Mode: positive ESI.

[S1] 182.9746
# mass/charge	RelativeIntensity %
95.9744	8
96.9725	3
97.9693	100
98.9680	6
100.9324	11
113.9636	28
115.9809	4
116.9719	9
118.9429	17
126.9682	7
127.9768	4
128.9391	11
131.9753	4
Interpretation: Reads as inorganic or metal-containing ion. Retention 155 s.

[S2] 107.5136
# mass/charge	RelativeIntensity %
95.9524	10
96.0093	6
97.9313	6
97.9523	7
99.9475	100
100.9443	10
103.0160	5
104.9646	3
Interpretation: Reads as inorganic or metal-containing ion. Retention 183 s.

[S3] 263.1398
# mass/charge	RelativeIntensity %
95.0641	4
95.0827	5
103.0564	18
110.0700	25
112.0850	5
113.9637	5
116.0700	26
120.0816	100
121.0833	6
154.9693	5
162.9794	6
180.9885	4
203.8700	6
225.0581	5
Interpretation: Likely formula C14H18N2O3 ([M+H]+, ion C14H19N2O3+). Likely class: Carboxylic acids and derivatives. Retention 186 s.
Peaks: 116.0700 C5H10NO2+; 120.0816 C8H10N+

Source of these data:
Organism or sample type: Penicillium solitum
Instrument: compact
Preparation in this study: Cultures grown on Cheese Curd Agar, extracted with acetonitrile, analysed by LC-MS/MS on a Bruker compact instrument.
This injection: extract: acetonitrile; medium: Cheese Curd Agar; method: LC-MS/MS, Bruker compact; genotype: wild type
Data set: 20200304 WT laeA P.solitum extracts
Tags: fungi, laeA
